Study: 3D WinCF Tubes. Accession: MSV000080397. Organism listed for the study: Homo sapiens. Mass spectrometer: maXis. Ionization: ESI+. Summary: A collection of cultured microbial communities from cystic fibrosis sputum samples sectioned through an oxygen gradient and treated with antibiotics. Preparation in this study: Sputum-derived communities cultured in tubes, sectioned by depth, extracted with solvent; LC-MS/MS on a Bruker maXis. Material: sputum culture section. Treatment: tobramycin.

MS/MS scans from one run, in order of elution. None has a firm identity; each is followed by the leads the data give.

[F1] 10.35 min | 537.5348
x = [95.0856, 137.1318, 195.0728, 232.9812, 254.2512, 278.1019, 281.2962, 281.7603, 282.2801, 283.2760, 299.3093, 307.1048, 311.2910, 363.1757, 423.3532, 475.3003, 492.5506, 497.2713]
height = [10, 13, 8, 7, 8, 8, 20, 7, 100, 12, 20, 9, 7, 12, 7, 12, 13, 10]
ann = ["C7H11+", "C10H17+", "", "", "", "", "C18H37N2+", "", "C18H36NO+", "", "", "", "C20H39O2+", "", "", "", "", ""]
Annotation: Best ion formula, uncertain: C34H69N2O2+. Confidence 0.57.
Structure candidates for C34H68N2O2 [M+H]+, most likely first: N-[2-(hexadecanoylamino)ethyl]hexadecanamide, CCCCCCCCCCCCCCCC(=O)NCCNC(=O)CCCCCCCCCCCCCCC: 0.38; none of these: 0.62

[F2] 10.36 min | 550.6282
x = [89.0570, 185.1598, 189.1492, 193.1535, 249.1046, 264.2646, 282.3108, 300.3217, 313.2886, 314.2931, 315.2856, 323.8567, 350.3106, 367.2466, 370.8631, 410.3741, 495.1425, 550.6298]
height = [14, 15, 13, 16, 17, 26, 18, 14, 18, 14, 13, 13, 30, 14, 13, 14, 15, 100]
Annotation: Best ion formula, uncertain: C38H80N+. Some main peaks are unassigned, so the spectrum may be mixed.

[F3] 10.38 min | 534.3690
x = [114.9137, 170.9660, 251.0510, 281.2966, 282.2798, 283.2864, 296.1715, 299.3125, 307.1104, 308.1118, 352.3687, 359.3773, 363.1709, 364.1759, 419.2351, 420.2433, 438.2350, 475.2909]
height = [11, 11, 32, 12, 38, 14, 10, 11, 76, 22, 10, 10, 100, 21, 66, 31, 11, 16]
ann = ["", "", "", "", "C18H36NO+", "", "", "", "C16H20O4P+", "", "", "", "C20H28O4P+", "", "C24H36O4P+", "", "", ""]
Annotation: Best ion formula, uncertain: C31H53NO4P+. Confidence 0.75.

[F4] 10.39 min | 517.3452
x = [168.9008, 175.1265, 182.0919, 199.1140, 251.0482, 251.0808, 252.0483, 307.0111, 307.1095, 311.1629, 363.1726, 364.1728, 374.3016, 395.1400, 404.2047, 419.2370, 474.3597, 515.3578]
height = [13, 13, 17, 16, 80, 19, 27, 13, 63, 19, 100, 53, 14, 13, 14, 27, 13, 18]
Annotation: The ion is C31H50O4P+. A better scan would help confirm this.

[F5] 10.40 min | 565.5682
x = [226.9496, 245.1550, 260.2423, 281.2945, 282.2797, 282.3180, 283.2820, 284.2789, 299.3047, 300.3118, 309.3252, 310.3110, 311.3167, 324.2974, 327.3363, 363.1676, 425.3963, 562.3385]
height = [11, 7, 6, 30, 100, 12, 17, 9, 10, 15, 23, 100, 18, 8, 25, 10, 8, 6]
ann = ["", "", "", "C18H37N2+", "C18H36NO+", "", "", "", "C18H39N2O+", "", "C20H41N2+", "C20H40NO+", "", "", "C20H43N2O+", "", "", ""]
Annotation: Tentatively N-[2-(hexadecanoylamino)ethyl]octadecanamide, CCCCCCCCCCCCCCCCCC(=O)NCCNC(=O)CCCCCCCCCCCCCCC or a related isomer (C36H72N2O2, [M+H]+). Confidence 0.69.
Structure candidates for C36H72N2O2 [M+H]+, most likely first: N-[2-(hexadecanoylamino)ethyl]octadecanamide, CCCCCCCCCCCCCCCCCC(=O)NCCNC(=O)CCCCCCCCCCCCCCC: 0.69; none of these: 0.31

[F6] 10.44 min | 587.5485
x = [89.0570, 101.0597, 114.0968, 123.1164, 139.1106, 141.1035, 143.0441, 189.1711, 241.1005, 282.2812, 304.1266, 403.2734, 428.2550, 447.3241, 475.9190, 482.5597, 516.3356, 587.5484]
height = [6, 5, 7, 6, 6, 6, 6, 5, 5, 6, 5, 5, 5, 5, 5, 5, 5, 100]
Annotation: The ion is C36H72N2NaO2+. This ion alone may not settle the call.

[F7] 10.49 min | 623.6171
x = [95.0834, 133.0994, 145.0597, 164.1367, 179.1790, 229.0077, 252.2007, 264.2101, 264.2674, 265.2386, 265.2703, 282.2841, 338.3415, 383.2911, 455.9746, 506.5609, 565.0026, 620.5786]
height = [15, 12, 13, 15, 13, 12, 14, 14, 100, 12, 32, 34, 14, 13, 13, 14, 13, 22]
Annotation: Best ion formula, uncertain: C40H80NO3+. What was isolated is the M+1 isotope of that ion.

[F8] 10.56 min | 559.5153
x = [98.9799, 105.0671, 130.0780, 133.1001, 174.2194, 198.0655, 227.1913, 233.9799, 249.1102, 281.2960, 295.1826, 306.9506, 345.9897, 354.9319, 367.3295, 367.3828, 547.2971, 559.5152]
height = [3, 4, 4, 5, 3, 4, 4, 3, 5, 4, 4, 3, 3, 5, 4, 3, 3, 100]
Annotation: Best ion formula, uncertain: C34H68N2NaO2+. This ion alone may not settle the call.

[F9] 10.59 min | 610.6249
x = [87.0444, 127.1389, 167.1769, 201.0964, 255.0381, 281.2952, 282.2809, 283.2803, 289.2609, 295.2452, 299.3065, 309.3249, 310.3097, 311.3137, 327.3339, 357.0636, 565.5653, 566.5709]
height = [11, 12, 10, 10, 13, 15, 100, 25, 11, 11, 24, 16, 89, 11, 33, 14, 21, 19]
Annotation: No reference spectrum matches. No formula scored well. Precursor loses C2H7N to 565.5653. Low-mass fragments fit 87.0444 C4H7O2+.

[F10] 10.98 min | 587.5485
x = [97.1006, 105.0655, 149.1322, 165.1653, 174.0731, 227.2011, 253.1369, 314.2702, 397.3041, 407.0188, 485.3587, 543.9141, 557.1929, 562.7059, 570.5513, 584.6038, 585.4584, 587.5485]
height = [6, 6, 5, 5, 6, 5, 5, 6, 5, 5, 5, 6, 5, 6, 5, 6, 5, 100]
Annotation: The ion is C36H72N2NaO2+. This ion alone may not settle the call.

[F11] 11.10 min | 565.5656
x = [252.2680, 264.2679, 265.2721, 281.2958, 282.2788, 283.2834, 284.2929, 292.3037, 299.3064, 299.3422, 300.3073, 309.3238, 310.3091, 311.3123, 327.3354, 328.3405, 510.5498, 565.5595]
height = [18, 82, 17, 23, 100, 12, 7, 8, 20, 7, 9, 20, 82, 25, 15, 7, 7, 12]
ann = ["C17H34N+", "C18H34N+", "", "C18H37N2+", "C18H36NO+", "", "C18H38NO+", "", "C18H39N2O+", "C19H43N2+", "", "C20H41N2+", "C20H40NO+", "", "C20H43N2O+", "", "", "C36H73N2O2+ precursor"]
Annotation: Tentatively N-[2-(hexadecanoylamino)ethyl]octadecanamide, CCCCCCCCCCCCCCCCCC(=O)NCCNC(=O)CCCCCCCCCCCCCCC or a related isomer (C36H72N2O2, [M+H]+). Confidence 0.66.
Structure candidates for C36H72N2O2 [M+H]+, most likely first: N-[2-(hexadecanoylamino)ethyl]octadecanamide, CCCCCCCCCCCCCCCCCC(=O)NCCNC(=O)CCCCCCCCCCCCCCC: 0.66; none of these: 0.34

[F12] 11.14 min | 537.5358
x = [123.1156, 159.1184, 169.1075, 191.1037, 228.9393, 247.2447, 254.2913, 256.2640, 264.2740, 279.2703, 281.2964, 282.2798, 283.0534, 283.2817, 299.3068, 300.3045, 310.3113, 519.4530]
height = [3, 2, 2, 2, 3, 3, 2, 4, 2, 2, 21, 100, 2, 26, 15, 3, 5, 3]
ann = ["", "", "", "", "", "", "", "C16H34NO+", "", "", "C18H37N2+", "C18H36NO+", "", "", "C18H39N2O+", "", "C20H40NO+", ""]
Annotation: Tentatively N-[2-(hexadecanoylamino)ethyl]hexadecanamide, CCCCCCCCCCCCCCCC(=O)NCCNC(=O)CCCCCCCCCCCCCCC or a related isomer (C34H68N2O2, [M+H]+). Likely class: Fatty Acyls. Confidence 0.64.
Structure candidates for C34H68N2O2 [M+H]+, most likely first: N-[2-(hexadecanoylamino)ethyl]hexadecanamide, CCCCCCCCCCCCCCCC(=O)NCCNC(=O)CCCCCCCCCCCCCCC: 0.64; none of these: 0.36

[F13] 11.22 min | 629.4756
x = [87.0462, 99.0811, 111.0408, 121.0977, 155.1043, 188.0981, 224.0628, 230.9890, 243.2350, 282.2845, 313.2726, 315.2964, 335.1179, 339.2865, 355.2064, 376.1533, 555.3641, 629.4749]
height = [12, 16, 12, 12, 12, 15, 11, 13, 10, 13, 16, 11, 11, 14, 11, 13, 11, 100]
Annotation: Best ion formula, uncertain: C37H66NaO6+. This ion alone may not settle the call.

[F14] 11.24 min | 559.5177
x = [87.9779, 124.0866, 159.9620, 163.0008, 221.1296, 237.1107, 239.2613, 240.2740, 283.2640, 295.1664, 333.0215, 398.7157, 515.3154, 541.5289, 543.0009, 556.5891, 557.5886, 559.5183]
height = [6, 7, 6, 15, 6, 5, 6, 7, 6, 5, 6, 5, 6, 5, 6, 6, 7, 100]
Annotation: Best ion formula, uncertain: C34H68N2NaO2+. This ion alone may not settle the call.

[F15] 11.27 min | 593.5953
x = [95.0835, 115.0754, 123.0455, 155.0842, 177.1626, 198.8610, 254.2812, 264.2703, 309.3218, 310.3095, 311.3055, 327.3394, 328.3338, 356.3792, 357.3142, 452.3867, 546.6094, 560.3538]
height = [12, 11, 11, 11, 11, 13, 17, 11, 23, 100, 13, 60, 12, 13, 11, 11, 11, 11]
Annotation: Best ion formula, uncertain: C38H77N2O2+.
